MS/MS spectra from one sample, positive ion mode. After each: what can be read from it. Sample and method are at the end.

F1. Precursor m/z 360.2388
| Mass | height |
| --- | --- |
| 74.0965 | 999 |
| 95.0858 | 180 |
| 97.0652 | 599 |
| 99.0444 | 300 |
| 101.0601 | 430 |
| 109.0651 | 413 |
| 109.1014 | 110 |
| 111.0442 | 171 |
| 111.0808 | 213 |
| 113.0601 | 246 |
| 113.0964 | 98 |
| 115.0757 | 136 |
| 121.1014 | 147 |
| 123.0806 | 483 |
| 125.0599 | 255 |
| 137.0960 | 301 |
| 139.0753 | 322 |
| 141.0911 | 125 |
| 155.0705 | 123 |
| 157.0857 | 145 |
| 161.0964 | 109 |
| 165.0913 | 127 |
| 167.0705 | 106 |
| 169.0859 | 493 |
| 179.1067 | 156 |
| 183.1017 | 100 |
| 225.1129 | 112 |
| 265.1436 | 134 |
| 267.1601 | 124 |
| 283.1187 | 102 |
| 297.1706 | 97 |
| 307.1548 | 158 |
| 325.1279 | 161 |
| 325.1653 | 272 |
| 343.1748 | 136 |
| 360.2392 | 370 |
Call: Best ion formula, uncertain: C18H34NO6+. RT 4.5 min.
Peak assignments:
- 95.0858: C7H11+
- 97.0652: C6H9O+
- 99.0444: C5H7O2+
- 101.0601: C5H9O2+
- 109.0651: C7H9O+
- 109.1014: C8H13+
- 111.0442: C6H7O2+
- 111.0808: C7H11O+
- 113.0601: C6H9O2+
- 113.0964: C7H13O+
- 115.0757: C6H11O2+
- 121.1014: C9H13+
- 123.0806: C8H11O+
- 125.0599: C7H9O2+
- 137.0960: C9H13O+
- 139.0753: C8H11O2+
- 141.0911: C8H13O2+
- 155.0705: C8H11O3+
- 157.0857: C8H13O3+
- 161.0964: C11H13O+
- 165.0913: C10H13O2+
- 167.0705: C9H11O3+
- 169.0859: C9H13O3+
- 179.1067: C11H15O2+
- 183.1017: C10H15O3+
- 265.1436: C15H21O4+ (loss of C3H13NO2)
- 267.1601: C15H23O4+ (loss of C3H11NO2)
- 297.1706: C16H25O5+ (loss of C2H9NO)
- 360.2392: precursor

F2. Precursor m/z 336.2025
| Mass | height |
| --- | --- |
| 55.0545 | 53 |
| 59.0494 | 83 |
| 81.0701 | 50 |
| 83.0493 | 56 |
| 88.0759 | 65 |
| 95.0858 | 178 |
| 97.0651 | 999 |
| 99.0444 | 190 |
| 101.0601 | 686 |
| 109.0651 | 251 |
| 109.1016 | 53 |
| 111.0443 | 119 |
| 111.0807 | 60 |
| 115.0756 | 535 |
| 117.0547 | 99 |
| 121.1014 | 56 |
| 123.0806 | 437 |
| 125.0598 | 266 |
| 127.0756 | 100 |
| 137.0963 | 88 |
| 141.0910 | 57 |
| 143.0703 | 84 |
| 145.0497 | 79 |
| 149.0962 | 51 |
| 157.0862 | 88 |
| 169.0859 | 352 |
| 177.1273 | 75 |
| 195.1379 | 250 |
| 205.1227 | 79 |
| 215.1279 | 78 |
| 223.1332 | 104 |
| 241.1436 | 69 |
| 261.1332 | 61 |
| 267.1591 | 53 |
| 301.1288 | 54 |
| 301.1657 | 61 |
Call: Ion C15H30NO7+, likely [M+NH4]+ of C15H26O7; structure open. RT 3.8 min.
Peak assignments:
- 55.0545: C4H7+
- 59.0494: C3H7O+
- 81.0701: C6H9+
- 83.0493: C5H7O+
- 95.0858: C7H11+
- 97.0651: C6H9O+
- 99.0444: C5H7O2+
- 101.0601: C5H9O2+
- 109.0651: C7H9O+
- 109.1016: C8H13+
- 111.0443: C6H7O2+
- 111.0807: C7H11O+
- 115.0756: C6H11O2+
- 117.0547: C5H9O3+
- 121.1014: C9H13+
- 123.0806: C8H11O+
- 125.0598: C7H9O2+
- 127.0756: C7H11O2+
- 137.0963: C9H13O+
- 141.0910: C8H13O2+
- 143.0703: C7H11O3+
- 145.0497: C6H9O4+
- 149.0962: C10H13O+
- 157.0862: C8H13O3+
- 169.0859: C9H13O3+
- 177.1273: C12H17O+
- 195.1379: C12H19O2+
- 205.1227: C13H17O2+
- 215.1279: C11H19O4+
- 223.1332: C13H19O3+
- 241.1436: C13H21O4+ (loss of C2H9NO3)
- 261.1332: C12H21O6+ (loss of C3H9NO)
- 301.1657: C15H25O6+ (loss of H2O + NH3)

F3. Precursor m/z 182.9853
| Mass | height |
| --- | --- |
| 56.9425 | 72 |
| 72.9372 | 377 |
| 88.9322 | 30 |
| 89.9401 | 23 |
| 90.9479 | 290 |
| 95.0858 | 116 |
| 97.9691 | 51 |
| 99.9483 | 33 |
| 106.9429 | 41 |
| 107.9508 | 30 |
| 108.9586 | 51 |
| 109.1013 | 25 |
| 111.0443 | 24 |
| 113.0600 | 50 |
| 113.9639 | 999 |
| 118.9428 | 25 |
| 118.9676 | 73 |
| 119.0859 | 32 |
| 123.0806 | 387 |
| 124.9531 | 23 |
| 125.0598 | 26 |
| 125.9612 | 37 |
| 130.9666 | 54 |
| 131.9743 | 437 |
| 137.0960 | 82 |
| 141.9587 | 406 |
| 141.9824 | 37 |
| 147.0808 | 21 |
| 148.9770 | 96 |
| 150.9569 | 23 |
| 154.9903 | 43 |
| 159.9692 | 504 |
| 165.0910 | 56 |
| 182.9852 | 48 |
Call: Reads as inorganic or metal-containing ion. RT 3.9 min.

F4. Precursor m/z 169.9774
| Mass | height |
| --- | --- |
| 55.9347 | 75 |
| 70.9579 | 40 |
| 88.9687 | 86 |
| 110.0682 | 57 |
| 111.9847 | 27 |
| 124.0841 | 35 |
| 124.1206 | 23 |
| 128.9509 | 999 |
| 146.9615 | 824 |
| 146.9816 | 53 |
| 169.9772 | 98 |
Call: Reads as inorganic or metal-containing ion. RT 4.0 min.

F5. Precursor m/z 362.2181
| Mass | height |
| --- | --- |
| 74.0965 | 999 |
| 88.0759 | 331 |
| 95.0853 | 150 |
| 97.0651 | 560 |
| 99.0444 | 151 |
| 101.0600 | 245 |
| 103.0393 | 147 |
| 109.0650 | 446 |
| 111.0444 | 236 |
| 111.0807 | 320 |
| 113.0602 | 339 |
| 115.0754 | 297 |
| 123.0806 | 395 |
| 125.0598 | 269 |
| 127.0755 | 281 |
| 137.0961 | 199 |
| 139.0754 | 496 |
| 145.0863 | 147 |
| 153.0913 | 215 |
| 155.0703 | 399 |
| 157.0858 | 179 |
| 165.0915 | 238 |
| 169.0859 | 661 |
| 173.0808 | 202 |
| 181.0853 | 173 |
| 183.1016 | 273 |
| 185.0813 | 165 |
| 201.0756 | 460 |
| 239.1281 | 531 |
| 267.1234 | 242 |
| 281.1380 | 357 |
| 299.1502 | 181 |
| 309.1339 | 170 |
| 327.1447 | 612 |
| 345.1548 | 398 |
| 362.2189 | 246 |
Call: Composition C17H32NO7+; not identified further. A better scan would help confirm this. RT 3.7 min.
Peak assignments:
- 95.0853: C7H11+
- 97.0651: C6H9O+
- 99.0444: C5H7O2+
- 101.0600: C5H9O2+
- 103.0393: C4H7O3+
- 109.0650: C7H9O+
- 111.0444: C6H7O2+
- 111.0807: C7H11O+
- 113.0602: C6H9O2+
- 115.0754: C6H11O2+
- 123.0806: C8H11O+
- 125.0598: C7H9O2+
- 127.0755: C7H11O2+
- 137.0961: C9H13O+
- 139.0754: C8H11O2+
- 145.0863: C7H13O3+
- 153.0913: C9H13O2+
- 155.0703: C8H11O3+
- 157.0858: C8H13O3+
- 165.0915: C10H13O2+
- 169.0859: C9H13O3+
- 173.0808: C8H13O4+
- 181.0853: C10H13O3+
- 183.1016: C10H15O3+
- 185.0813: C9H13O4+
- 201.0756: C9H13O5+
- 267.1234: C14H19O5+ (loss of C3H13NO2)
- 281.1380: C15H21O5+ (loss of C2H11NO2)
- 299.1502: C15H23O6+ (loss of C2H9NO)
- 362.2189: precursor

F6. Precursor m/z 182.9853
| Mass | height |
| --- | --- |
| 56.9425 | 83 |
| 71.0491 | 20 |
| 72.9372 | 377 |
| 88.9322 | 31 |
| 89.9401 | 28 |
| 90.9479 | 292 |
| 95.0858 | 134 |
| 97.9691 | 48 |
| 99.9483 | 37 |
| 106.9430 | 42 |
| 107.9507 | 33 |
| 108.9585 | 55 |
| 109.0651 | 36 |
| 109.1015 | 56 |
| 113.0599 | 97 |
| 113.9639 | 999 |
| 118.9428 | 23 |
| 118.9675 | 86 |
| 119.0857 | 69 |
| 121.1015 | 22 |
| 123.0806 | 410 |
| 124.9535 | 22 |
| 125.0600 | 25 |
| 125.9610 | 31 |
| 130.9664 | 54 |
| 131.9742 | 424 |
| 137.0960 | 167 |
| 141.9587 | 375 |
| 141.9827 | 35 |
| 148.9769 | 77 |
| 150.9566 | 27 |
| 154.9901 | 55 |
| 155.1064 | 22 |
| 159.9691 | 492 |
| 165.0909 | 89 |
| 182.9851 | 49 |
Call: Reads as inorganic or metal-containing ion. RT 4.1 min.

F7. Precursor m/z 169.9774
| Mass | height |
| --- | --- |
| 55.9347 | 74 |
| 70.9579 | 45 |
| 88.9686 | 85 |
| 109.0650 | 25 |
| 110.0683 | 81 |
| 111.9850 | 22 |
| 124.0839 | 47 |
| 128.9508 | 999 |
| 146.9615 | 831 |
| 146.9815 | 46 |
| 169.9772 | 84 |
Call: Reads as inorganic or metal-containing ion. RT 3.8 min.

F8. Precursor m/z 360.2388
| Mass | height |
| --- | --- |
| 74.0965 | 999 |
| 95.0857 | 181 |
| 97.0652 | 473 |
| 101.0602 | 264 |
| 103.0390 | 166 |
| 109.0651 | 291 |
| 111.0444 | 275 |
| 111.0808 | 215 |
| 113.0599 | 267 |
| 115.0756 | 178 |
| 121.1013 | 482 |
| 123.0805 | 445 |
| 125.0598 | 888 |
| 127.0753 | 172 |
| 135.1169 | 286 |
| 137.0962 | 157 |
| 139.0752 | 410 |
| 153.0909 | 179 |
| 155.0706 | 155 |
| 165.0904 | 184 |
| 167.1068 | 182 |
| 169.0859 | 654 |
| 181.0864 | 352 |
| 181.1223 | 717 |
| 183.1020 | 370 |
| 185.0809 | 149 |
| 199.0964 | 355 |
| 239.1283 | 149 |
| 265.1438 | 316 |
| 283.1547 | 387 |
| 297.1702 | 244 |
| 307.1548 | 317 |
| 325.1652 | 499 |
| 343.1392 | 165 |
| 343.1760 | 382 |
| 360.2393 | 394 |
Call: Best ion formula, uncertain: C18H34NO6+. RT 4.1 min.
Peak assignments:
- 95.0857: C7H11+
- 97.0652: C6H9O+
- 101.0602: C5H9O2+
- 103.0390: C4H7O3+
- 109.0651: C7H9O+
- 111.0444: C6H7O2+
- 111.0808: C7H11O+
- 113.0599: C6H9O2+
- 115.0756: C6H11O2+
- 121.1013: C9H13+
- 123.0805: C8H11O+
- 125.0598: C7H9O2+
- 127.0753: C7H11O2+
- 135.1169: C10H15+
- 137.0962: C9H13O+
- 139.0752: C8H11O2+
- 153.0909: C9H13O2+
- 155.0706: C8H11O3+
- 165.0904: C10H13O2+
- 167.1068: C10H15O2+
- 169.0859: C9H13O3+
- 181.0864: C10H13O3+
- 181.1223: C11H17O2+
- 183.1020: C10H15O3+
- 185.0809: C9H13O4+
- 199.0964: C10H15O4+
- 265.1438: C15H21O4+ (loss of C3H13NO2)
- 283.1547: C15H23O5+ (loss of C3H11NO)
- 297.1702: C16H25O5+ (loss of C2H9NO)
- 360.2393: precursor

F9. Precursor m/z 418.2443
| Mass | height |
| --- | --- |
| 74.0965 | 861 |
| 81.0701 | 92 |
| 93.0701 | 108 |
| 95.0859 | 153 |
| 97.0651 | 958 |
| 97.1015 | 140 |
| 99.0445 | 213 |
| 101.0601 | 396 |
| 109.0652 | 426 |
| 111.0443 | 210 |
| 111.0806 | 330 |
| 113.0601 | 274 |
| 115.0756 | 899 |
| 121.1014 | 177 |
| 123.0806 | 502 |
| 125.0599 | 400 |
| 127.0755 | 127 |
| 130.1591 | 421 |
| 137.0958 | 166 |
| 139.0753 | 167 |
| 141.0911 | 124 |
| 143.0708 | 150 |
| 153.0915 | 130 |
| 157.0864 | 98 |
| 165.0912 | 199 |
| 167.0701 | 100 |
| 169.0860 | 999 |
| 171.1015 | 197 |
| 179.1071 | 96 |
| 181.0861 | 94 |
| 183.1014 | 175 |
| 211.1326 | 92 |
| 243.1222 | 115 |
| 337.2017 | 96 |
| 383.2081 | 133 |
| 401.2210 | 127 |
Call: Best ion formula, uncertain: C20H36NO8+. RT 4.5 min.
Peak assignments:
- 81.0701: C6H9+
- 93.0701: C7H9+
- 95.0859: C7H11+
- 97.0651: C6H9O+
- 97.1015: C7H13+
- 99.0445: C5H7O2+
- 101.0601: C5H9O2+
- 109.0652: C7H9O+
- 111.0443: C6H7O2+
- 111.0806: C7H11O+
- 113.0601: C6H9O2+
- 115.0756: C6H11O2+
- 121.1014: C9H13+
- 123.0806: C8H11O+
- 125.0599: C7H9O2+
- 127.0755: C7H11O2+
- 137.0958: C9H13O+
- 139.0753: C8H11O2+
- 141.0911: C8H13O2+
- 143.0708: C7H11O3+
- 153.0915: C9H13O2+
- 157.0864: C8H13O3+
- 165.0912: C10H13O2+
- 167.0701: C9H11O3+
- 169.0860: C9H13O3+
- 171.1015: C9H15O3+
- 179.1071: C11H15O2+
- 181.0861: C10H13O3+
- 183.1014: C10H15O3+
- 211.1326: C12H19O3+
- 243.1222: C12H19O5+
- 337.2017: C19H29O5+ (loss of CH7NO3)
- 383.2081: C20H31O7+ (loss of H2O + NH3)

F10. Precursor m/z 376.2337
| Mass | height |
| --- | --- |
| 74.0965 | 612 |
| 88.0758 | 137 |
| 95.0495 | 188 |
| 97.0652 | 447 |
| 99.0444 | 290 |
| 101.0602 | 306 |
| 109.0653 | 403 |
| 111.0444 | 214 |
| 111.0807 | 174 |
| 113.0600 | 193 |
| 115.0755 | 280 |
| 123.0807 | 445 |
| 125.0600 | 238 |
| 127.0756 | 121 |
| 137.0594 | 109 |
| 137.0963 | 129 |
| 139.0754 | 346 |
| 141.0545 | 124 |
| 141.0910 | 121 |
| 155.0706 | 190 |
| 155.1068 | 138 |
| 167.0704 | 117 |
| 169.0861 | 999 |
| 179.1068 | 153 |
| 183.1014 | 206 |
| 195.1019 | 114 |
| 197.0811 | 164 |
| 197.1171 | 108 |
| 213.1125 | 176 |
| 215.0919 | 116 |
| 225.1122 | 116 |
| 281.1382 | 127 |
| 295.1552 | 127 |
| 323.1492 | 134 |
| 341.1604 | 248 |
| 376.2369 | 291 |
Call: Best ion formula, uncertain: C18H34NO7+. RT 3.8 min.
Peak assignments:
- 95.0495: C6H7O+
- 97.0652: C6H9O+
- 99.0444: C5H7O2+
- 101.0602: C5H9O2+
- 109.0653: C7H9O+
- 111.0444: C6H7O2+
- 111.0807: C7H11O+
- 113.0600: C6H9O2+
- 115.0755: C6H11O2+
- 123.0807: C8H11O+
- 125.0600: C7H9O2+
- 127.0756: C7H11O2+
- 137.0594: C8H9O2+
- 137.0963: C9H13O+
- 139.0754: C8H11O2+
- 141.0545: C7H9O3+
- 141.0910: C8H13O2+
- 155.0706: C8H11O3+
- 155.1068: C9H15O2+
- 167.0704: C9H11O3+
- 169.0861: C9H13O3+
- 179.1068: C11H15O2+
- 183.1014: C10H15O3+
- 195.1019: C11H15O3+
- 197.0811: C10H13O4+
- 197.1171: C11H17O3+
- 213.1125: C11H17O4+
- 215.0919: C10H15O5+
- 281.1382: C15H21O5+ (loss of C3H13NO2)
- 295.1552: C16H23O5+ (loss of C2H11NO2)
- 376.2369: precursor

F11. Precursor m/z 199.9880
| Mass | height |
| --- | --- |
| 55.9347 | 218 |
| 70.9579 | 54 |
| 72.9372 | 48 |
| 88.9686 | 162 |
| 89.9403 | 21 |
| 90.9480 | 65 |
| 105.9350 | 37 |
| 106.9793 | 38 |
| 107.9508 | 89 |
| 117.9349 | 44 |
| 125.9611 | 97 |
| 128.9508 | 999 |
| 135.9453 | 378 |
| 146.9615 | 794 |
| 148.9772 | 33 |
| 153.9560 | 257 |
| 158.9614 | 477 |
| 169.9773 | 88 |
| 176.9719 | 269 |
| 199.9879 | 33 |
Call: Reads as inorganic or metal-containing ion. RT 3.7 min.

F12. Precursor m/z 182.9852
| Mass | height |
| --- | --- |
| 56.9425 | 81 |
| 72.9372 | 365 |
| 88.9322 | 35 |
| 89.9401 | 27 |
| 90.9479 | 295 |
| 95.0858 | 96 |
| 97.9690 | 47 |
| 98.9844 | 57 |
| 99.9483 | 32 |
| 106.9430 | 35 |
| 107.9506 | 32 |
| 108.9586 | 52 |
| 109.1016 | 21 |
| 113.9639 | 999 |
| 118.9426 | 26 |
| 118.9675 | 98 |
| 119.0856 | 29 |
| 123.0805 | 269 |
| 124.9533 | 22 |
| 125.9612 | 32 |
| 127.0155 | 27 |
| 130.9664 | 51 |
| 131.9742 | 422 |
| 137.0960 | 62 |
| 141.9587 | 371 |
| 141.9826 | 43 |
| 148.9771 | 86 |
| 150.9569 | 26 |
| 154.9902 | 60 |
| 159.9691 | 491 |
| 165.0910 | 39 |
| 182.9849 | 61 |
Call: Reads as inorganic or metal-containing ion. RT 4.4 min.

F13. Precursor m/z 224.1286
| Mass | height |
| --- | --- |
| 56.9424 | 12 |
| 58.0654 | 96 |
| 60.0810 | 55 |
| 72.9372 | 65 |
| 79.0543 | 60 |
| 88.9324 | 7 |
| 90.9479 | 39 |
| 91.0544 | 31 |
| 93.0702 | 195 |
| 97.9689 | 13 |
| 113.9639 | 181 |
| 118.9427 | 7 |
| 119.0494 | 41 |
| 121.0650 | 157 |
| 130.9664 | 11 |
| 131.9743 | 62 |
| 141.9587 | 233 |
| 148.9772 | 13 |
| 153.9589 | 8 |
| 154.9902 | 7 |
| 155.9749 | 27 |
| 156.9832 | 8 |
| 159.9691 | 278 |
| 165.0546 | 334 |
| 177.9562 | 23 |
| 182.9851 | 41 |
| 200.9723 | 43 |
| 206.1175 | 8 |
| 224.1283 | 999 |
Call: Composition C12H18NO3+; not identified further. RT 4.5 min.

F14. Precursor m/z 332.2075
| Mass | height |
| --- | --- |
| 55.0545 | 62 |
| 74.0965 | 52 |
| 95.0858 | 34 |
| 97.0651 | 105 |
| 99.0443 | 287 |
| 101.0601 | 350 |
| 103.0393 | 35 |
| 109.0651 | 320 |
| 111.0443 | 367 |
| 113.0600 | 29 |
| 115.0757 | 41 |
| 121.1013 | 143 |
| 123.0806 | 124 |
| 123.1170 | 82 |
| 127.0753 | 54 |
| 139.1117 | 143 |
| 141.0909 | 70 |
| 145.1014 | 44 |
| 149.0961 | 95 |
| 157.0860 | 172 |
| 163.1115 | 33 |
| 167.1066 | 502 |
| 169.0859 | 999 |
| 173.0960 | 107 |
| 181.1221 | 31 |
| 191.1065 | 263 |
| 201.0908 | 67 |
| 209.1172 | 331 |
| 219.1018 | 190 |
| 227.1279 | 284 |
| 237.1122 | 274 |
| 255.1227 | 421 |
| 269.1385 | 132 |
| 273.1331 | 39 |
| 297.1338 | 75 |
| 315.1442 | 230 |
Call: Small ions: 123.1170 C9H15+, 121.1013 C9H13+, 109.0651 C7H9O+, 101.0601 C5H9O2+, 99.0443 C5H7O2+, 97.0651 C6H9O+, 74.0965 C4H12N+, 55.0545 C4H7+. Tentative formulas, best first: C16H30NO6+ (85% of fragment height). RT 4.4 min.

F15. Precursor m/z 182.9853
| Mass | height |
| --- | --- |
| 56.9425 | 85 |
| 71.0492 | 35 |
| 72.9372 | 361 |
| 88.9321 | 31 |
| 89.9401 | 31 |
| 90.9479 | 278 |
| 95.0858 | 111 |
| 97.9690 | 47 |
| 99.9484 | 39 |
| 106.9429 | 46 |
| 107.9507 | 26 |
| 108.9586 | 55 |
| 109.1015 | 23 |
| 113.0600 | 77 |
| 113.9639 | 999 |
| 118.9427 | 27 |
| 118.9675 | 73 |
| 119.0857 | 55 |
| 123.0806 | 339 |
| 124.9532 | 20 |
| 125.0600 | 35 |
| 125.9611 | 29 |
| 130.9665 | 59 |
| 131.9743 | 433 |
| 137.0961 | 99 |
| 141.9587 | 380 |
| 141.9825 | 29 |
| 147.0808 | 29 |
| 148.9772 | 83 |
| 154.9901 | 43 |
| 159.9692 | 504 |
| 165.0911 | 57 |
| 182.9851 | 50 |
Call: Reads as inorganic or metal-containing ion. RT 3.8 min.

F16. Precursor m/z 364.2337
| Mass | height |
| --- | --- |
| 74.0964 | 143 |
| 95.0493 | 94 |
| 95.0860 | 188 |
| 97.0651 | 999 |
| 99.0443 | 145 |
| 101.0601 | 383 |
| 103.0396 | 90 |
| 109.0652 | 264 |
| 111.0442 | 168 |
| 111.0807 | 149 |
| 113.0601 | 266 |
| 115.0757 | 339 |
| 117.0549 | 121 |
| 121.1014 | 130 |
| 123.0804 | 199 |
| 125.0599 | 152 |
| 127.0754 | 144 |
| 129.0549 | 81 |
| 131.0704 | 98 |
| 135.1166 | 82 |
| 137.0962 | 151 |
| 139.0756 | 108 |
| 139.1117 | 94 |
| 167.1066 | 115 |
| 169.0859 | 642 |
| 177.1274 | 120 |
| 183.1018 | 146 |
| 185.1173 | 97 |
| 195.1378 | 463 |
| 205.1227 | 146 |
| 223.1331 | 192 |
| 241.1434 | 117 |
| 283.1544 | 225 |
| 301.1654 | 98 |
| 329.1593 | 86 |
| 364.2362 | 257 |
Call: Ion C17H34NO7+, likely [M+NH4]+ of C17H30O7; structure open. RT 3.7 min.
Peak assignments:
- 95.0493: C6H7O+
- 95.0860: C7H11+
- 97.0651: C6H9O+
- 99.0443: C5H7O2+
- 101.0601: C5H9O2+
- 103.0396: C4H7O3+
- 109.0652: C7H9O+
- 111.0442: C6H7O2+
- 111.0807: C7H11O+
- 113.0601: C6H9O2+
- 115.0757: C6H11O2+
- 117.0549: C5H9O3+
- 121.1014: C9H13+
- 123.0804: C8H11O+
- 125.0599: C7H9O2+
- 127.0754: C7H11O2+
- 129.0549: C6H9O3+
- 131.0704: C6H11O3+
- 135.1166: C10H15+
- 137.0962: C9H13O+
- 139.0756: C8H11O2+
- 139.1117: C9H15O+
- 167.1066: C10H15O2+
- 169.0859: C9H13O3+
- 177.1274: C12H17O+
- 183.1018: C10H15O3+
- 185.1173: C10H17O3+
- 195.1378: C12H19O2+
- 283.1544: C15H23O5+ (loss of C2H11NO2)
- 301.1654: C15H25O6+ (loss of C2H9NO)
- 364.2362: precursor

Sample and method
Study organism: Cyanobacteria
MS platform: Q Exactive
Study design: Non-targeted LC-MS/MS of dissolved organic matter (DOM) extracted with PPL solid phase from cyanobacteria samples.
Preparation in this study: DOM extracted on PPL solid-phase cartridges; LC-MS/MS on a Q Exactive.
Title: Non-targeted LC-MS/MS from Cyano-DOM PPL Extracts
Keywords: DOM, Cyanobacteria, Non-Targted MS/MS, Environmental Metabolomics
